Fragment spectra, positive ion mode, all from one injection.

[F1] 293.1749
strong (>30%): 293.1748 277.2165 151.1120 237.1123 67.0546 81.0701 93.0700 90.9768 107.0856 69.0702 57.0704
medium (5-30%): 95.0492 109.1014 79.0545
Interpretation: Tentative composition C17H25O4+. Estimated probability 0.77. It comes off at 5.5 min.
Assigned peaks: 293.1748 = C17H25O4+ (precursor); 237.1123 = C13H17O4+ loss of C4H8; 151.1120 = C10H15O+; 109.1014 = C8H13+; 107.0856 = C8H11+; 95.0492 = C6H7O+; 93.0700 = C7H9+; 81.0701 = C6H9+; 79.0545 = C6H7+; 69.0702 = C5H9+; 67.0546 = C5H7+; 57.0704 = C4H9+

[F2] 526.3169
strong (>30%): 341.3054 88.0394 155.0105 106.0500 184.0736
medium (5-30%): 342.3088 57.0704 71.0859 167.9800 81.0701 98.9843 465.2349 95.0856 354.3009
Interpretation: Tentatively the lipid LPS 18:0 (C24H48NO9P, [M+H]+). Estimated probability 0.91. It comes off at 5.5 min.
Assigned peaks: 354.3009 = C21H40NO3+; 341.3054 = C21H41O3+; 184.0736 = C5H15NO4P+; 155.0105 = C3H8O5P+; 106.0500 = C3H8NO3+; 98.9843 = H4O4P+; 95.0856 = C7H11+; 88.0394 = C3H6NO2+; 81.0701 = C6H9+; 71.0859 = C5H11+; 57.0704 = C4H9+

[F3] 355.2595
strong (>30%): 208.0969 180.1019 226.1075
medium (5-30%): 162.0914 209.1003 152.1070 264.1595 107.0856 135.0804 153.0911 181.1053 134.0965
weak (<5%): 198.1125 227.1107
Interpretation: Ion C19H35N2O4+, likely [M+NH4]+ of C19H31NO4; structure open. Some main peaks are unassigned, so the spectrum may be mixed. It comes off at 5.7 min.

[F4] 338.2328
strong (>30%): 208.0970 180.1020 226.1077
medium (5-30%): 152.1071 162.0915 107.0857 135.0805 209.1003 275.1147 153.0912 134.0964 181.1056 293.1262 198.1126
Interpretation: Ion C19H32NO4+, likely [M+H]+ of C19H31NO4; structure open. Estimated probability 0.89. It comes off at 5.7 min.
Assigned peaks: 226.1077 = C11H16NO4+; 208.0970 = C11H14NO3+; 198.1126 = C10H16NO3+; 180.1020 = C10H14NO2+; 162.0915 = C10H12NO+; 153.0912 = C9H13O2+; 152.1071 = C9H14NO+; 135.0805 = C9H11O+; 134.0964 = C9H12N+; 107.0857 = C8H11+

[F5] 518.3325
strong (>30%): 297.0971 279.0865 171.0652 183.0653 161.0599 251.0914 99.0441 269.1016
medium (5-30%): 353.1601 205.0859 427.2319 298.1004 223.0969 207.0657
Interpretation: Tentative composition C26H48NO9+. This scan alone may not settle the call. Estimated probability 0.84. It comes off at 5.7 min.
Assigned peaks: 279.0865 = C14H15O6+; 269.1016 = C13H17O6+; 251.0914 = C13H15O5+; 223.0969 = C12H15O4+; 207.0657 = C11H11O4+; 205.0859 = C12H13O3+; 183.0653 = C9H11O4+; 171.0652 = C8H11O4+; 161.0599 = C10H9O2+; 99.0441 = C5H7O2+

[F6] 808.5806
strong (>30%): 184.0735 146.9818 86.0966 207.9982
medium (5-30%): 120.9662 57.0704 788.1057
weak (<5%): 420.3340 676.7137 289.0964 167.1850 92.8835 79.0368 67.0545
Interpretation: Tentative composition C44H84NNaO8P+. This scan alone may not settle the call. Estimated probability 0.77. It comes off at 5.6 min.
Assigned peaks: 207.9982 = C3H8NNaO6P+; 146.9818 = C2H5NaO4P+; 86.0966 = C5H12N+; 57.0704 = C4H9+

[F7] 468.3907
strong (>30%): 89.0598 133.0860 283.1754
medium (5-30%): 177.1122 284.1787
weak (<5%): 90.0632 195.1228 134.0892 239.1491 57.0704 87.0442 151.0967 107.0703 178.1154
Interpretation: Ion C24H54NO7+, likely [M+NH4]+ of C24H50O7; structure open. Class: Organooxygen compounds. Estimated probability 0.84. It comes off at 5.7 min.
Possible structures for C24H50O7 [M+NH4]+ (probability): Hexaethylene glycol monododecyl ether, CCCCCCCCCCCCOCCOCCOCCOCCOCCOCCO 0.38; CCCCCCCCCCC(C)OCCOCCOCCOCCOCCOCCO (in silico) 0.05; none of these 0.57
Assigned peaks: 283.1754 = C12H27O7+

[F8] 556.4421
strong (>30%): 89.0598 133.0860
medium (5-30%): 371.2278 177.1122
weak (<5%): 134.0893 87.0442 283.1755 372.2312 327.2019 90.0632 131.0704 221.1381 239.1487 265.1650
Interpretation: Likely Octaethylene glycol monododecyl ether, CCCCCCCCCCCCOCCOCCOCCOCCOCCOCCOCCOCCO or a close isomer (C28H58O9, [M+NH4]+). Class: Organooxygen compounds. Estimated probability 0.74. It comes off at 5.7 min.
Possible structures for C28H58O9 [M+NH4]+ (probability): Octaethylene glycol monododecyl ether, CCCCCCCCCCCCOCCOCCOCCOCCOCCOCCOCCOCCO 0.74; none of these 0.26
Assigned peaks: 371.2278 = C16H35O9+; 177.1122 = C8H17O4+; 133.0860 = C6H13O3+; 89.0598 = C4H9O2+; 87.0442 = C4H7O2+

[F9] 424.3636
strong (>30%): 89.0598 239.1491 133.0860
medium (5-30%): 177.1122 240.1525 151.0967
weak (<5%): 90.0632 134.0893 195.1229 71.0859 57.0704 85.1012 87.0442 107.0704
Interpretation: Likely Laureth-5, CCCCCCCCCCCCOCCOCCOCCOCCOCCO or a close isomer (C22H46O6, [M+NH4]+). Class: Organooxygen compounds. Estimated probability 0.78. It comes off at 5.7 min.
Possible structures for C22H46O6 [M+NH4]+ (probability): Laureth-5, CCCCCCCCCCCCOCCOCCOCCOCCOCCO 0.49; CCCCCCCCCCC(C)OCCOCCOCCOCCOCCO 0.17; CCCCCCCCCC(CC)OCCOCCOCCOCCOCCO 0.09; CCCCCCCC(CCCC)OCCOCCOCCOCCOCCO 0.04; none of these 0.21
Assigned peaks: 239.1491 = C10H23O6+; 195.1229 = C8H19O5+; 151.0967 = C6H15O4+

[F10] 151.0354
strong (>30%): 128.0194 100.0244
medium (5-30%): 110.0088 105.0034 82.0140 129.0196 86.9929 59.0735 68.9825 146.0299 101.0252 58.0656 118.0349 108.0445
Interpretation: Likely magnesium adduct ion: MgC5H7N2O2+. Estimated probability 0.79. It comes off at 5.6 min.

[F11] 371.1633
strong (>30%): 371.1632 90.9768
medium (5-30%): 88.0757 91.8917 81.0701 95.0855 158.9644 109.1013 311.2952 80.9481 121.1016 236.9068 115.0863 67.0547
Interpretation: Fragments with one fitting formula: 121.1016 C9H13+, 115.0863 C5H11N2O+, 109.1013 C8H13+, 95.0855 C7H11+, 88.0757 C4H10NO+, 81.0701 C6H9+, 67.0547 C5H7+. No formula scored well. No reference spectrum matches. It comes off at 5.6 min.

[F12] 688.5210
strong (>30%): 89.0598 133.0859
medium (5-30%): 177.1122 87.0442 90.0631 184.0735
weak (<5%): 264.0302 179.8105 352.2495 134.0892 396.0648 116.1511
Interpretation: Ion C34H74NO12+, likely [M+NH4]+ of C34H70O12; structure open. Class: Organooxygen compounds. Estimated probability 0.85. It comes off at 5.6 min.
Possible structures for C34H70O12 [M+NH4]+ (probability): CCCCCCCCCCCCOCCOCCOCCOCCOCCOCCOCCOCCOCCOCCOCCO 0.36; CCCCCCCCCCC(C)OCCOCCOCCOCCOCCOCCOCCOCCOCCOCCOCCO (in silico) 0.04; none of these 0.60
Assigned peaks: 177.1122 = C8H17O4+; 133.0859 = C6H13O3+; 89.0598 = C4H9O2+; 87.0442 = C4H7O2+

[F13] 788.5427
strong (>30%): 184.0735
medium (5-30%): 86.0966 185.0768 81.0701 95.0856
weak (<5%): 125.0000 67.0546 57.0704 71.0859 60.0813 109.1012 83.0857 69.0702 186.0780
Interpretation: Likely the lipid PS 36:2 (C42H78NO10P, [M+H]+). Estimated probability 0.86. It comes off at 5.6 min.
Assigned peaks: 184.0735 = C5H15NO4P+; 125.0000 = C2H6O4P+; 95.0856 = C7H11+; 86.0966 = C5H12N+; 81.0701 = C6H9+

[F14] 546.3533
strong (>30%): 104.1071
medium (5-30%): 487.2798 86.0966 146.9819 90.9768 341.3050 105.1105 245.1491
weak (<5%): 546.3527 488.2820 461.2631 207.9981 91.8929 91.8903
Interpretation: Ion C26H54NNaO7P+, likely [M+Na]+ of C26H54NO7P; structure open. Class: Glycerophospholipids. Estimated probability 0.95. It comes off at 5.6 min.
Assigned peaks: 546.3527 = C26H54NNaO7P+ (precursor); 487.2798 = C23H45NaO7P+ loss of C3H9N; 341.3050 = C21H41O3+; 146.9819 = C2H5NaO4P+; 104.1071 = C5H14NO+; 86.0966 = C5H12N+

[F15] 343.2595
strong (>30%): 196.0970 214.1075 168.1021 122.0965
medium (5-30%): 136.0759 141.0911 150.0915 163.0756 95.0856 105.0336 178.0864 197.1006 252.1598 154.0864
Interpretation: Ion C18H35N2O4+, likely [M+NH4]+ of C18H31NO4; structure open. Estimated probability 0.99. It comes off at 5.5 min.
Assigned peaks: 214.1075 = C10H16NO4+; 178.0864 = C10H12NO2+; 168.1021 = C9H14NO2+; 163.0756 = C10H11O2+; 154.0864 = C8H12NO2+; 150.0915 = C9H12NO+; 141.0911 = C8H13O2+; 136.0759 = C8H10NO+; 122.0965 = C8H12N+; 105.0336 = C7H5O+; 95.0856 = C7H11+

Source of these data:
Species: Homo sapiens
MS platform: Q Exactive
Material: human milk
Accession: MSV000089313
